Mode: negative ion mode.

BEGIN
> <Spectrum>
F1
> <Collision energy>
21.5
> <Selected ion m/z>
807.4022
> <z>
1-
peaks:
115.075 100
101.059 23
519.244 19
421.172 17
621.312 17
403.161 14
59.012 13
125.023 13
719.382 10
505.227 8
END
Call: Ion C38H63O18-, likely [M+HCOO]- of C37H62O16; structure open. Retention 3.1 min.

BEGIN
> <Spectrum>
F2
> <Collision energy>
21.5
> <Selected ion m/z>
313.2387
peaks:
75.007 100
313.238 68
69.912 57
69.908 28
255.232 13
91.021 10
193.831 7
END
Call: Ion C18H33O4-, likely [M-H]- of C18H34O4; structure open. Much of the strong signal is not assigned to this ion. Retention 4.4 min.

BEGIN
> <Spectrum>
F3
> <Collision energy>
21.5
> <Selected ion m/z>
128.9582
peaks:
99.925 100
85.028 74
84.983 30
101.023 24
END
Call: Reads as inorganic or metal-containing ion. Estimated probability 0.80. The spectrum may be mixed. Retention 3.1 min.

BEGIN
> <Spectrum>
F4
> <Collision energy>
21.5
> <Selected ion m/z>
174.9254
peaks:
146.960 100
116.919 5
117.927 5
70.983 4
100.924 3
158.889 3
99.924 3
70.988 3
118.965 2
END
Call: Reads as inorganic or metal-containing ion. Estimated probability 0.80. The spectrum may be mixed. Retention 4.4 min.

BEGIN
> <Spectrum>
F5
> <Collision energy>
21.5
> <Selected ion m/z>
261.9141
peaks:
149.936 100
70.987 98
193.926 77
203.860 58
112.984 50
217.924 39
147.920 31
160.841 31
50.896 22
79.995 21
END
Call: Reads as inorganic or metal-containing ion. Estimated probability 0.80. Retention 3.6 min.

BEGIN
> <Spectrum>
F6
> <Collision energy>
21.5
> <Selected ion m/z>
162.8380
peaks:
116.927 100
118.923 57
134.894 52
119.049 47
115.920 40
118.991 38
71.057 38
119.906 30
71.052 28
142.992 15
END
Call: Reads as inorganic or metal-containing ion. Estimated probability 0.80. Retention 3.1 min.

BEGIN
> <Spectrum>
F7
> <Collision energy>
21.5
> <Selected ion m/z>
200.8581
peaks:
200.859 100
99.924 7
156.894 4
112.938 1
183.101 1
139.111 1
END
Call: Reads as inorganic or metal-containing ion. Estimated probability 0.80. Retention 3.7 min.

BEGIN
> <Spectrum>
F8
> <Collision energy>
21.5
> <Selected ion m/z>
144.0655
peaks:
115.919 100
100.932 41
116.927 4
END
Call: Reads as inorganic or metal-containing ion. Estimated probability 0.80. Retention 5.1 min.

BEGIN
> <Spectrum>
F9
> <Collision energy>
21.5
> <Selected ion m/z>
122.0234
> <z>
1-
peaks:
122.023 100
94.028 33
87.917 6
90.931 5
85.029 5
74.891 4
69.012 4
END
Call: Mass differences fit CO to 94.028. Retention 3.3 min.

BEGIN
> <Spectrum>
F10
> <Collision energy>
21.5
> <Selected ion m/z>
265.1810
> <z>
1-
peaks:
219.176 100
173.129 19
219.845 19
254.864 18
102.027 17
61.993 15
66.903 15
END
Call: Tentative composition C16H25O3-. Retention 4.0 min.

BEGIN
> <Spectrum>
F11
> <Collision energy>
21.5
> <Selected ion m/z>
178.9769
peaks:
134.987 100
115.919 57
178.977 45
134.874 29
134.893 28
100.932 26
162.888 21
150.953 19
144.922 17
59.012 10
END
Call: Reads as inorganic or metal-containing ion. Estimated probability 0.80. The spectrum may be mixed. Retention 3.9 min.

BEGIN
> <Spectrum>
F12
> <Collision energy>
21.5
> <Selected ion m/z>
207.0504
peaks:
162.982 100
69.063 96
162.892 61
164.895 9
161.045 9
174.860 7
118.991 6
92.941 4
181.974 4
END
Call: Reads as inorganic or metal-containing ion. Estimated probability 0.80. The spectrum may be mixed. Retention 3.2 min.

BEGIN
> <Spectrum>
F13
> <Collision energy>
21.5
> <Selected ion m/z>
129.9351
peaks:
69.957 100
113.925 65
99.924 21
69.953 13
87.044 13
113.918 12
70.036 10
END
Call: Reads as inorganic or metal-containing ion. Estimated probability 0.65. Retention 4.4 min.

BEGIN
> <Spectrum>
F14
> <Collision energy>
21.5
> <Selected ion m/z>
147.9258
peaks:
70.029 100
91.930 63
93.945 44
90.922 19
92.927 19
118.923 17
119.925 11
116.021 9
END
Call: Reads as inorganic or metal-containing ion. Estimated probability 0.80. The spectrum may be mixed. Retention 3.4 min.

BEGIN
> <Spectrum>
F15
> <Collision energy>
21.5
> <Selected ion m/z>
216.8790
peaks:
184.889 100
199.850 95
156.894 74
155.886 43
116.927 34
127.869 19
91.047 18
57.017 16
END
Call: Reads as inorganic or metal-containing ion. Estimated probability 0.80. The spectrum may be mixed. Retention 4.6 min.

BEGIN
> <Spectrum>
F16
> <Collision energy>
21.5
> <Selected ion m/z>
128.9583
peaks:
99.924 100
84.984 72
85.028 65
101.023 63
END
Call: Reads as inorganic or metal-containing ion. Estimated probability 0.80. The spectrum may be mixed. Retention 3.9 min.

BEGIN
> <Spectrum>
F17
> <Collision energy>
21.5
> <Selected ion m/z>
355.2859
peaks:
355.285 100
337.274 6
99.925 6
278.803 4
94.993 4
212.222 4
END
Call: The ion is C21H39O4-. Retention 5.0 min.

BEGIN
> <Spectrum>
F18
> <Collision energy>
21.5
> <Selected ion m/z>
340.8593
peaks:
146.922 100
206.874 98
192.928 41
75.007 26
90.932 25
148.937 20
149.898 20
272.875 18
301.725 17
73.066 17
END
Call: Reads as inorganic or metal-containing ion. Estimated probability 0.80. Retention 4.7 min.

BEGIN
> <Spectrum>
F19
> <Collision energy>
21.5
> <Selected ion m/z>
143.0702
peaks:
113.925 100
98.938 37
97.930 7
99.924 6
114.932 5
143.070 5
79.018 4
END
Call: Reads as inorganic or metal-containing ion. Estimated probability 0.80. The spectrum may be mixed. Retention 3.2 min.

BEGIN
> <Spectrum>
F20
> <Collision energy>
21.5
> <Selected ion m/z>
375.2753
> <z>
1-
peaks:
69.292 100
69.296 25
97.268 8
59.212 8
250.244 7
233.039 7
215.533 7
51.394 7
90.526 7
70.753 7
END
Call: Tentative composition C20H39O6-. Much of the strong signal is not assigned to this ion. Retention 5.4 min.

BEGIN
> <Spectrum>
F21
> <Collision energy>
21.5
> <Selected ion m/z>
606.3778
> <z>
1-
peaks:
171.102 100 C9H15O3-
606.380 46 C30H57NO9P- (precursor)
255.232 38
111.984 7
108.122 7
212.026 6
59.922 6
51.078 6
END
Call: A weak lead: PE 25:1;O, C30H58NO9P, [M-H]-. Estimated probability 0.63. Retention 5.3 min.

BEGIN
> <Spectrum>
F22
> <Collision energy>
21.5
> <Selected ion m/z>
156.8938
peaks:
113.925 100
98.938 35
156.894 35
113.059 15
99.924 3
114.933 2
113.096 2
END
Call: Reads as inorganic or metal-containing ion. Estimated probability 0.80. The spectrum may be mixed. Retention 4.8 min.

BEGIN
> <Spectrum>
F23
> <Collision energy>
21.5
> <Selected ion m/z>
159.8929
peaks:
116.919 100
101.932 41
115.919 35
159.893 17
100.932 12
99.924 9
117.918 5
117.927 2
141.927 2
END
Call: Reads as inorganic or metal-containing ion. Estimated probability 0.80. The spectrum may be mixed. Retention 3.3 min.

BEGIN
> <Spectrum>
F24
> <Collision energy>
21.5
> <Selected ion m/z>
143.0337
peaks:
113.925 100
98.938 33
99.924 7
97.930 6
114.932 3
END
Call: Reads as inorganic or metal-containing ion. Estimated probability 0.80. The spectrum may be mixed. Retention 3.2 min.

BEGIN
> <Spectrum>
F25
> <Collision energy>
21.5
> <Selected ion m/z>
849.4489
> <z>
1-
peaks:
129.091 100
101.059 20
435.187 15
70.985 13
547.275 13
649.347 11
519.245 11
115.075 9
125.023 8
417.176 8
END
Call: Tentative composition C41H69O18-. Retention 4.8 min.

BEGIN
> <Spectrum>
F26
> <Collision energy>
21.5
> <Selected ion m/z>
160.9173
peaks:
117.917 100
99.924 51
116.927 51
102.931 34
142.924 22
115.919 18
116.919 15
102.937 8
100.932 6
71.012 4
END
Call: Reads as inorganic or metal-containing ion. Estimated probability 0.80. The spectrum may be mixed. Retention 4.4 min.

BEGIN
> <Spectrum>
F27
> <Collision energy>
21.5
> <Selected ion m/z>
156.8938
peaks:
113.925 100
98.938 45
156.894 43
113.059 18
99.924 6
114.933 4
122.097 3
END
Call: Reads as inorganic or metal-containing ion. Estimated probability 0.80. The spectrum may be mixed. Retention 3.8 min.

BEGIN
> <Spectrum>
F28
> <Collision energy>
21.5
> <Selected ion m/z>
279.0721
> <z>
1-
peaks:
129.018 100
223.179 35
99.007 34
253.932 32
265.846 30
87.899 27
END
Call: Tentative composition C10H15O9-. A better scan would help confirm this. Retention 4.0 min.

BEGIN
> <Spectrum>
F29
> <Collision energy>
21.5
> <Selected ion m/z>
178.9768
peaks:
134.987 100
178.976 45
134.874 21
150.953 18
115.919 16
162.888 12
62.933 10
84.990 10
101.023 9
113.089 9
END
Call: Reads as inorganic or metal-containing ion. Estimated probability 0.80. Retention 5.4 min.

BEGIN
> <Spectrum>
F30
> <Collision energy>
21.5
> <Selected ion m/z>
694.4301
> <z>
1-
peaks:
634.410 100 C32H61NO9P- loss of C2H4O2
171.102 70 C9H15O3-
255.232 38 C16H31O2-
172.203 7
111.976 7
53.035 6
END
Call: A weak lead: PC 25:1;O, C33H64NO9P, [M+HCOO]-. Estimated probability 0.58. Retention 5.0 min.

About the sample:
Sample origin: Solanum lycopersicum
Mass spectrometer: Thermo Q Exactive Plus Orbitrap
Extract: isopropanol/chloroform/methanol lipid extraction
Method: C30 reversed phase, negative mode
Treatment: control (no waterlogging)
Strain: Moneymaker
Material: roots
This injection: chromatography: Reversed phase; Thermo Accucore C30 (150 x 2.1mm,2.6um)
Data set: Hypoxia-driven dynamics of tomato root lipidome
